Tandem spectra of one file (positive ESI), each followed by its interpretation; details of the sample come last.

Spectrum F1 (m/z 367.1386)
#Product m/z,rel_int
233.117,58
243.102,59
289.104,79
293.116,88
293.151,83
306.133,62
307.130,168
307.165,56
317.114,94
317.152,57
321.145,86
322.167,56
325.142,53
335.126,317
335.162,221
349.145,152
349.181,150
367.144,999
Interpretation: Ion formula C18H23O8+; adduct and structure open. This scan alone may not settle the call. Retention 4.3 min.

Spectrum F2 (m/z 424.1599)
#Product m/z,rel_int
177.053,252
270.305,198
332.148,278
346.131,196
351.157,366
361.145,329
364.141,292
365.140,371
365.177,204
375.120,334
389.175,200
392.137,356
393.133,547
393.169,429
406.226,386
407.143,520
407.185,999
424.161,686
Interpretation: Formula: undetermined. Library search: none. Retention 3.5 min.

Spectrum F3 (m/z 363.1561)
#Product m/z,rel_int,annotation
285.120,13,C14H15N5O2+•
289.117,15,
300.122,12,C18H14N5+ (loss of CH5NO2)
303.098,16,C16H11N6O+ (loss of C3H8O)
303.133,44,
313.119,14,C18H13N6+ (loss of CH6O2)
317.112,15,C17H13N6O+ (loss of C2H6O)
317.149,31,C18H17N6+ (loss of CH2O2)
318.133,16,C18H16N5O+ (loss of CH3NO)
319.164,16,C18H19N6+ (loss of CO2)
331.093,18,
331.129,67,C18H15N6O+ (loss of CH4O)
331.166,17,
335.160,18,C18H19N6O+ (loss of CO)
345.107,27,
345.144,96,C19H17N6O+ (loss of H2O)
345.182,40,
363.155,999,C19H19N6O2+ (precursor)
Interpretation: Likely formula C19H18N6O2 ([M+H]+, ion C19H19N6O2+). This scan alone may not settle the call. Retention 3.4 min.

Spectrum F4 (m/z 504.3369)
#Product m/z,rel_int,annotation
89.059,853,C4H9O2+
107.069,79,
133.086,999,C6H13O3+
177.112,264,C8H17O4+
399.151,76,
426.120,86,
426.161,82,
440.139,80,
442.194,90,
444.133,114,
444.172,129,
454.158,97,
458.188,92,
468.174,103,
472.126,104,
472.174,231,
486.189,316,
487.166,79,
Interpretation: Tentative composition C22H50NO11+. Retention 3.6 min.
Structure candidates for C22H46O11 [M+NH4]+, most likely first: OCCOCCOCCOCCOCCCCOCCOCCOCCOCCOCCO (15%) | not listed (85%)

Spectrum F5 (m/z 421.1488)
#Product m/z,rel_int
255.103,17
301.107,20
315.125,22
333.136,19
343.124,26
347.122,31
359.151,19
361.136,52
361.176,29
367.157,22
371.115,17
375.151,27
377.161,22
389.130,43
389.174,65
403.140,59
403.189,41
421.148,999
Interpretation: Tentative composition C21H25O9+. This scan alone may not settle the call. Retention 4.6 min.

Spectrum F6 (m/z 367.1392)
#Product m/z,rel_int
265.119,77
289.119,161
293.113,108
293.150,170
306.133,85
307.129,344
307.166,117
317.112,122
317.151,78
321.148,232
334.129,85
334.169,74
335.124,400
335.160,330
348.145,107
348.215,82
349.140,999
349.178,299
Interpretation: Reads as metal adduct ion. Retention 3.9 min.

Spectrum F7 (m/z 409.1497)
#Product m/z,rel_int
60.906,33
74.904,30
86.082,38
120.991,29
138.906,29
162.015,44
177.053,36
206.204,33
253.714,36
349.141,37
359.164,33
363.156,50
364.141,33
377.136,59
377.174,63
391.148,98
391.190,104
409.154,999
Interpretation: Ion formula C20H25O9+; adduct and structure open. This scan alone may not settle the call. Retention 3.7 min.

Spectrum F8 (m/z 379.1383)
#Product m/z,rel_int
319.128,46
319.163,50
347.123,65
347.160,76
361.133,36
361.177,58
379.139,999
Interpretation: Ion formula C19H23O8+; adduct and structure open. This scan alone may not settle the call. Retention 4.4 min.

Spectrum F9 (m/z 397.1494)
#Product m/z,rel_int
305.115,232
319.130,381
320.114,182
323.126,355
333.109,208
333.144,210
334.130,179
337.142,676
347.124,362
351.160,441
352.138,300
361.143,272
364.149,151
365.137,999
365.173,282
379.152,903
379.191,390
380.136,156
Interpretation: Reads as metal adduct ion. Retention 3.6 min.

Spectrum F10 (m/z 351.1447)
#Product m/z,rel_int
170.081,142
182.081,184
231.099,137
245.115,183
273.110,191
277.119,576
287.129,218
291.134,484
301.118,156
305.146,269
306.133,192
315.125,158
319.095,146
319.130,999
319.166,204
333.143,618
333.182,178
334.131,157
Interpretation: Tentative composition C18H23O7+. This scan alone may not settle the call. Retention 4.1 min.

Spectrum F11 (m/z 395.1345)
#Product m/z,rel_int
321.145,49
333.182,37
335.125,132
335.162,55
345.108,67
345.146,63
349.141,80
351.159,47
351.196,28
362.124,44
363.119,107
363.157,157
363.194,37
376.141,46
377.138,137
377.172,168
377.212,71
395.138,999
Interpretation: Tentative composition C19H23O9+. This scan alone may not settle the call. Retention 3.4 min.

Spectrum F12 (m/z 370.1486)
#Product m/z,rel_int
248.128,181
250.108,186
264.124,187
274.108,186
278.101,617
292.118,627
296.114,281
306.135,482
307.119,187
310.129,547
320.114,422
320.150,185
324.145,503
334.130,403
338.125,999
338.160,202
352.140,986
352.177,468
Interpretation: Tentative composition C17H24NO8+. Another ion of the same compound would help confirm this. Retention 3.7 min.

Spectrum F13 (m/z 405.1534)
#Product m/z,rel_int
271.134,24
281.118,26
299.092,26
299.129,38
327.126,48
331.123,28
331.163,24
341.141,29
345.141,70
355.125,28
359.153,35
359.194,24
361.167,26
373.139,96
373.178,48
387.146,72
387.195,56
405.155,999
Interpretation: Ion formula C21H25O8+; adduct and structure open. This scan alone may not settle the call. Retention 4.8 min.

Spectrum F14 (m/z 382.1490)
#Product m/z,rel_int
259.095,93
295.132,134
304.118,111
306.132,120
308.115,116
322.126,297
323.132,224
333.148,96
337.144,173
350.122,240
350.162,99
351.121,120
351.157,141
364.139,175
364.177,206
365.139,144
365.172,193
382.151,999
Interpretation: Tentative composition C18H24NO8+. Retention 4.2 min.

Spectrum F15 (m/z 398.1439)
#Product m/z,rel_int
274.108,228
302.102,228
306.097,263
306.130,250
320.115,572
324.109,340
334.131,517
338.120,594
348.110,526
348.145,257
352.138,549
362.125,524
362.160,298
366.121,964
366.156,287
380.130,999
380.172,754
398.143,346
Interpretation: Precursor loses CH2O2 to 352.138. Formula: undetermined. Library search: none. Retention 3.4 min.

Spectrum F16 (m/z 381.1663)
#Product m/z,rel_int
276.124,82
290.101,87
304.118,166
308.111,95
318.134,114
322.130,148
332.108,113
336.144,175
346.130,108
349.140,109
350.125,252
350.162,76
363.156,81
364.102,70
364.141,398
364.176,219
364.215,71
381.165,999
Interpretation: Precursor loses H2O to 363.156, CH4O to 349.140, H2O + NH3 to 346.130, CH3NO to 336.144. Formula: undetermined. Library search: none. Retention 3.6 min.

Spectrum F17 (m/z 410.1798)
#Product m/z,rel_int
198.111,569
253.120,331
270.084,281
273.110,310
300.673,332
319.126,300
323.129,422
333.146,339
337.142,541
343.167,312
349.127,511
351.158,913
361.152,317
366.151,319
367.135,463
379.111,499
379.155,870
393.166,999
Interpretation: Tentative composition C20H28NO8+. Another ion of the same compound would help confirm this. Retention 4.5 min.

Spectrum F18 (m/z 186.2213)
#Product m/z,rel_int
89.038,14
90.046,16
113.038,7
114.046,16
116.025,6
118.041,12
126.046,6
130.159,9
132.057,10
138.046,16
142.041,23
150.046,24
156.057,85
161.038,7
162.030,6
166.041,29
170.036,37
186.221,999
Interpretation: Tentative composition C12H28N+. This spectrum alone may not be enough to confirm it. Retention 5.0 min.

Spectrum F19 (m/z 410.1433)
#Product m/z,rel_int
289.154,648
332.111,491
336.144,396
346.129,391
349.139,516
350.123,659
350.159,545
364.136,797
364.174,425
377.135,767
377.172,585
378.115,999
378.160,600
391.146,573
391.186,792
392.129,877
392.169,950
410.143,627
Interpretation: Precursor loses C2H4O2 to 350.123, C2H2O3 to 336.144. Formula: undetermined. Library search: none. Retention 3.5 min.

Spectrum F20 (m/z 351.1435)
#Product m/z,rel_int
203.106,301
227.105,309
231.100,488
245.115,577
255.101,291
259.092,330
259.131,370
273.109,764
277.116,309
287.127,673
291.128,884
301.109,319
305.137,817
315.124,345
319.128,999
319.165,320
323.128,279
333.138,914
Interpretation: Precursor loses CH2O2 to 305.137, CH2O2 + H2O to 287.127. Formula: undetermined. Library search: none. Retention 4.6 min.

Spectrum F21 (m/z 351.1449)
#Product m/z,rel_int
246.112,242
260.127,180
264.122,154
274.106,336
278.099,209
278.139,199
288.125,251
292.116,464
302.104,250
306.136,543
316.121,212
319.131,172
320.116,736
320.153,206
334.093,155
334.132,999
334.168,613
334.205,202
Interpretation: Tentative composition C18H23O7+. This scan alone may not settle the call. Retention 3.6 min.

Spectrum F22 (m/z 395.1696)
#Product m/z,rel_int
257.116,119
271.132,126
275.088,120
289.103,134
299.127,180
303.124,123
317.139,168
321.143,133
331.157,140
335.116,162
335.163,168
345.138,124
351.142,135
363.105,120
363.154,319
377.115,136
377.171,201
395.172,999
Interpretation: Likely formula C20H26O8 ([M+H]+, ion C20H27O8+). Retention 5.0 min.

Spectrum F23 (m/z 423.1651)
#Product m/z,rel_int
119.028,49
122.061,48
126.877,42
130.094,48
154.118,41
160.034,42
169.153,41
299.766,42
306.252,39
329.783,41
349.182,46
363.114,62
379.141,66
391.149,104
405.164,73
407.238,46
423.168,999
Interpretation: Tentative composition C21H27O9+. This scan alone may not settle the call. Retention 4.1 min.

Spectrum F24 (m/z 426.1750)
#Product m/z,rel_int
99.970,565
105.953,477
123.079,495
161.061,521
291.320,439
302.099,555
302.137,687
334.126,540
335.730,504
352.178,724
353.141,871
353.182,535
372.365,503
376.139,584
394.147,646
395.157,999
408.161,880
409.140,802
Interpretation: Tentative composition C20H28NO9+. Another ion of the same compound would help confirm this. Retention 4.5 min.

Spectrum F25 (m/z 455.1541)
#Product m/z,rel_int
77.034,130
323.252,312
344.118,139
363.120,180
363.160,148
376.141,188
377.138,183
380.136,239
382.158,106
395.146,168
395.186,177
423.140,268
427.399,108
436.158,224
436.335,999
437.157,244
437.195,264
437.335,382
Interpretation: Tentative composition C21H27O11+. Another ion of the same compound would help confirm this. Retention 3.9 min.

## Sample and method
Source given for the study: environmental samples
MS platform: Q Exactive
This injection: material: deep seawater dissolved organic matter; setting: Eastern Tropical North Pacific, deep water (>500 m)
Dataset: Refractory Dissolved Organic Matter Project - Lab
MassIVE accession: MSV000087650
